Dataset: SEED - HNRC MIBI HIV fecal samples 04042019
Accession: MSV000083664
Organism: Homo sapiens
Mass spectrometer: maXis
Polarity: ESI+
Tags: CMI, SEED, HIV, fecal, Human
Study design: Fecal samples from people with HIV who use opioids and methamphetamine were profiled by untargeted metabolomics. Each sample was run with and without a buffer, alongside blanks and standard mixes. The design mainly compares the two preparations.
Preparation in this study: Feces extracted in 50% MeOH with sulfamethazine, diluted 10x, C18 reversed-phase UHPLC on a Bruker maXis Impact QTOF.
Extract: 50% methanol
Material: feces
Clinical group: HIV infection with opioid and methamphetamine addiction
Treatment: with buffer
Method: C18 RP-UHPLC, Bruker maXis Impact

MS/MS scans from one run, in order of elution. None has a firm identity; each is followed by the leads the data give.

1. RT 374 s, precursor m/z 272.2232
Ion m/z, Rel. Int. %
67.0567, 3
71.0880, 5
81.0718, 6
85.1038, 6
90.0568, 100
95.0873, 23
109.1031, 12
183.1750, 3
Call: Ion formula probably C15H30NO3+. Another ion of the same compound would help confirm this. Some main peaks are unassigned, so the spectrum may be mixed.

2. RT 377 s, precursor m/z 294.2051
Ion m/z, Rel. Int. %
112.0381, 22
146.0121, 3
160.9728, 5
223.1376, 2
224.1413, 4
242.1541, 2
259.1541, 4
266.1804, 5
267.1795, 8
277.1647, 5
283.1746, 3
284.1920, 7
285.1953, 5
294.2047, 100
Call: [M+Na]+ of C15H29NO3; probably N-Dodecanoyl-N-methylglycine, CCCCCCCCCCCC(=O)N(C)CC(=O)O or a near isomer.

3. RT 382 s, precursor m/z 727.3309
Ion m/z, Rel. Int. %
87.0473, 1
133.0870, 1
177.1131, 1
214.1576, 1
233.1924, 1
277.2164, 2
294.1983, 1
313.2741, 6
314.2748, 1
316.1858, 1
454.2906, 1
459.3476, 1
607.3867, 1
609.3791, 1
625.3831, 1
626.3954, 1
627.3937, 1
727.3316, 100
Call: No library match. Formula: undetermined. Small ions: 133.0870 C6H13O3+.

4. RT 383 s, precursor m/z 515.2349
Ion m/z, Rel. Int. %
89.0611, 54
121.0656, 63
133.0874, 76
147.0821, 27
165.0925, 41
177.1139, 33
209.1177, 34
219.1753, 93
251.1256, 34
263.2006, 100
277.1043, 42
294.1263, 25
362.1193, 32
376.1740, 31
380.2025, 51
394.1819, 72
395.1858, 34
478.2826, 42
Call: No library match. Formula: undetermined. Small ions: 133.0874 C6H13O3+, 89.0611 C4H9O2+.

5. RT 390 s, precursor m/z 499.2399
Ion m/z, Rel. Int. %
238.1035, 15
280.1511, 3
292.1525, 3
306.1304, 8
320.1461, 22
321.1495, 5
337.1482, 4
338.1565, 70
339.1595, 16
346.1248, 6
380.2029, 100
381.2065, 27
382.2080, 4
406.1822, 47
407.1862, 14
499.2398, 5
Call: Likely CC(C)c1c(C(=O)Nc2ccccc2)c(-c2ccccc2)c(-c2ccc(F)cc2)n1CCCCC(=O)O (C31H31FN2O3, [M+H]+).
Possible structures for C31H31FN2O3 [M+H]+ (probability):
  CC(C)c1c(C(=O)Nc2ccccc2)c(-c2ccccc2)c(-c2ccc(F)cc2)n1CCCCC(=O)O (0.74)
  other (0.26)
Peaks:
  238.1035: C16H13FN+
  346.1248: C22H17FNO2+
  380.2029: C27H26NO+
  406.1822: C28H24NO2+ (loss of C3H8FNO)
  499.2398: C31H32FN2O3+ precursor

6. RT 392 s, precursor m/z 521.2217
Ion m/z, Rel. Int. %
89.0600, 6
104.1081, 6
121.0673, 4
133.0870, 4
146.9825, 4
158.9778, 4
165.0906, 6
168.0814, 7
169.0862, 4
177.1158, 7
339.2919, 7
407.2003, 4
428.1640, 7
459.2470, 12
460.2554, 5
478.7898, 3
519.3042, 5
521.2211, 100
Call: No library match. Formula: undetermined. Small ions: 133.0870 C6H13O3+, 104.1081 C5H14NO+, 89.0600 C4H9O2+.

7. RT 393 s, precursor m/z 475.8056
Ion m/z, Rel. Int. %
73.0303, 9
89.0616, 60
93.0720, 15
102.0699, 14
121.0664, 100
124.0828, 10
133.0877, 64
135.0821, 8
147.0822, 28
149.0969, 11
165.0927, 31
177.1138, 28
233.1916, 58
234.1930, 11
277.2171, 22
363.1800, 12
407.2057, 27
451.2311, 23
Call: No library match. Formula: undetermined. Small ions: 135.0821 C9H11O+, 133.0877 C6H13O3+, 121.0664 C8H9O+.

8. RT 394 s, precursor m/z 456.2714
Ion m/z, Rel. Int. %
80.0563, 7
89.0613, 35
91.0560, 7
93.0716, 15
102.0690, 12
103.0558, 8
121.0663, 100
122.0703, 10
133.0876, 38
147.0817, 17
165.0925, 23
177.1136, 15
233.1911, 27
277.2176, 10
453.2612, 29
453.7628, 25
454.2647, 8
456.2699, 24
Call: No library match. Formula: undetermined. Small ions: 133.0876 C6H13O3+, 121.0663 C8H9O+, 103.0558 C8H7+.

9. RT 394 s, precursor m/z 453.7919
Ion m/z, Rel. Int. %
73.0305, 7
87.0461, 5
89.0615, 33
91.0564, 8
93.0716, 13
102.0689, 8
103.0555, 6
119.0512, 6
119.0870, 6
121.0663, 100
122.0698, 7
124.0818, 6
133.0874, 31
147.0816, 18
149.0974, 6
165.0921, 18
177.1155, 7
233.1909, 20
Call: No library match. Formula: undetermined. Small ions: 149.0974 C10H13O+, 133.0874 C6H13O3+, 121.0663 C8H9O+, 119.0870 C9H11+, 103.0555 C8H7+.

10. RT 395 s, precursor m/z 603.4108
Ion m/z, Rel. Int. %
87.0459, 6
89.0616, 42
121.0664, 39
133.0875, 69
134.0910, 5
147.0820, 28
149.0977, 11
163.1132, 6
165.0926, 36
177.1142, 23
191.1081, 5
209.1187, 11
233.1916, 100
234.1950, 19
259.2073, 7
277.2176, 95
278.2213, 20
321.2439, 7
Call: [M+H]+ of C32H58O10; best candidate, uncertain: Igepal CA, CC(C)(C)CC(C)(C)c1ccc(OCCOCCOCCOCCOCCOCCOCCOCCOCCO)cc1.
Possible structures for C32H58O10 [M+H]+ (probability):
  Igepal CA, CC(C)(C)CC(C)(C)c1ccc(OCCOCCOCCOCCOCCOCCOCCOCCOCCO)cc1 (0.55)
  other (0.45)
Peaks:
  121.0664: C8H9O+
  133.0875: C6H13O3+
  147.0820: C10H11O+
  149.0977: C10H13O+
  163.1132: C11H15O+
  165.0926: C10H13O2+
  177.1142: C8H17O4+
  191.1081: C12H15O2+
  209.1187: C12H17O3+
  233.1916: C16H25O+
  259.2073: C18H27O+
  277.2176: C18H29O2+
  321.2439: C20H33O3+

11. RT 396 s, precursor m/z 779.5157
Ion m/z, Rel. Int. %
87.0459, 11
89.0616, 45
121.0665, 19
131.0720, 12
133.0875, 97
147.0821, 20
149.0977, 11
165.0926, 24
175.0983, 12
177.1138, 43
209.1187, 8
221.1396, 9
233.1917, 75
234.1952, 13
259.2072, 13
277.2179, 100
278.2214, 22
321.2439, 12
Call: Ion formula probably C40H75O14+.
Peaks:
  121.0665: C8H9O+
  131.0720: C6H11O3+
  133.0875: C6H13O3+
  147.0821: C10H11O+
  149.0977: C10H13O+
  165.0926: C10H13O2+
  175.0983: C8H15O4+
  177.1138: C8H17O4+
  209.1187: C12H17O3+
  221.1396: C10H21O5+
  233.1917: C16H25O+
  259.2072: C18H27O+
  277.2179: C18H29O2+
  321.2439: C20H33O3+

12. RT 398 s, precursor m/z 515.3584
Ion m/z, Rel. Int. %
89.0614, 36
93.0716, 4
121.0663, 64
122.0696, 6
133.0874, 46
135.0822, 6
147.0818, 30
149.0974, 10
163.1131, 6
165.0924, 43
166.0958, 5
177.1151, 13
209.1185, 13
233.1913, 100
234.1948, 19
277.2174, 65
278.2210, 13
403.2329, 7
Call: [M+H]+ of C28H50O8; best candidate, uncertain: CC(C)(C)CC(C)(C)c1ccc(OCCOCCOCCOCCOCCOCCOCCO)cc1.
Possible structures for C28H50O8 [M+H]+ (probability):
  CC(C)(C)CC(C)(C)c1ccc(OCCOCCOCCOCCOCCOCCOCCO)cc1 (0.65)
  CCCCCCCCc1ccc(OCCOCCOCCOCCOCCOCCOCCO)cc1 (0.03)
  other (0.32)
Peaks:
  121.0663: C8H9O+
  135.0822: C9H11O+
  147.0818: C10H11O+
  149.0974: C10H13O+
  163.1131: C11H15O+
  165.0924: C10H13O2+
  209.1185: C12H17O3+
  233.1913: C16H25O+
  277.2174: C18H29O2+

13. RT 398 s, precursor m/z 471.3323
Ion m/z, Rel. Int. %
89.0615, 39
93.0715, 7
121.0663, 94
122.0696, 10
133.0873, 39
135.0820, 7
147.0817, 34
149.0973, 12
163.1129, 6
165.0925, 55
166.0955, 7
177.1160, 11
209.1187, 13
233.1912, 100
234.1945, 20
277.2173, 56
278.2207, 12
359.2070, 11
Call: [M+H]+ of C26H46O7; best candidate, uncertain: CC(C)(C)CC(C)(C)c1ccc(OCCOCCOCCOCCOCCOCCO)cc1.
Possible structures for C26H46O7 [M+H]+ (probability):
  CC(C)(C)CC(C)(C)c1ccc(OCCOCCOCCOCCOCCOCCO)cc1 (0.64)
  other (0.36)
Peaks:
  93.0715: C7H9+
  121.0663: C8H9O+
  135.0820: C9H11O+
  147.0817: C10H11O+
  149.0973: C10H13O+
  163.1129: C11H15O+
  165.0925: C10H13O2+
  209.1187: C12H17O3+
  233.1912: C16H25O+
  277.2173: C18H29O2+

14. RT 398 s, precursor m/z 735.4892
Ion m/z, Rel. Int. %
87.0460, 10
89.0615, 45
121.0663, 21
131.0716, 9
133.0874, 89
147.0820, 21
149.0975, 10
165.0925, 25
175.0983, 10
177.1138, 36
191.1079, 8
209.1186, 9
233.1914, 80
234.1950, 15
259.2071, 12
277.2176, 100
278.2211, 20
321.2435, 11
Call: [M+H]+ of C38H70O13; a weak lead is CCCCCCCCc1ccc(OCCOCCOCCOCCOCCOCCOCCOCCOCCOCCOCCOCCO)cc1 or something close to it.
Possible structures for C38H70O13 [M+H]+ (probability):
  CC(C)(C)CC(C)(C)c1ccc(OCCOCCOCCOCCOCCOCCOCCOCCOCCOCCOCCOCCO)cc1 (0.30)
  CCCCCCCCc1ccc(OCCOCCOCCOCCOCCOCCOCCOCCOCCOCCOCCOCCO)cc1 (0.16)
  other (0.54)
Peaks:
  121.0663: C8H9O+
  131.0716: C6H11O3+
  133.0874: C6H13O3+
  147.0820: C10H11O+
  149.0975: C10H13O+
  165.0925: C10H13O2+
  175.0983: C8H15O4+
  177.1138: C8H17O4+
  191.1079: C12H15O2+
  209.1186: C12H17O3+
  233.1914: C16H25O+
  259.2071: C18H27O+
  277.2176: C18H29O2+
  321.2435: C20H33O3+

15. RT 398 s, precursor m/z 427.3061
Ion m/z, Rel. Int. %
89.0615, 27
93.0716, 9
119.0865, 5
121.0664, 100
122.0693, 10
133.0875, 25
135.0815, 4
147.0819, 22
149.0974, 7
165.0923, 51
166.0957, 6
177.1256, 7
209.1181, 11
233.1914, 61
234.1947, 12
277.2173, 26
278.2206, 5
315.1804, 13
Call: Likely CC(C)(C)CC(C)(C)c1ccc(OCCOCCOCCOCCOCCO)cc1 (C24H42O6, [M+H]+).
Possible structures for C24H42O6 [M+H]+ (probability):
  CC(C)(C)CC(C)(C)c1ccc(OCCOCCOCCOCCOCCO)cc1 (0.72)
  CCCCCC(C)(C)c1ccc(OCCOCCOCCOCCOCCO)cc1 (0.03)
  other (0.25)
Peaks:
  93.0716: C7H9+
  119.0865: C9H11+
  121.0664: C8H9O+
  135.0815: C9H11O+
  147.0819: C10H11O+
  149.0974: C10H13O+
  165.0923: C10H13O2+
  209.1181: C12H17O3+
  233.1914: C16H25O+ from *CCOc1ccc(C(C)(C)CC(C)(C)C)cc1
  277.2173: C18H29O2+ from *CCOCCOc1ccc(C(C)(C)CC(C)(C)C)cc1
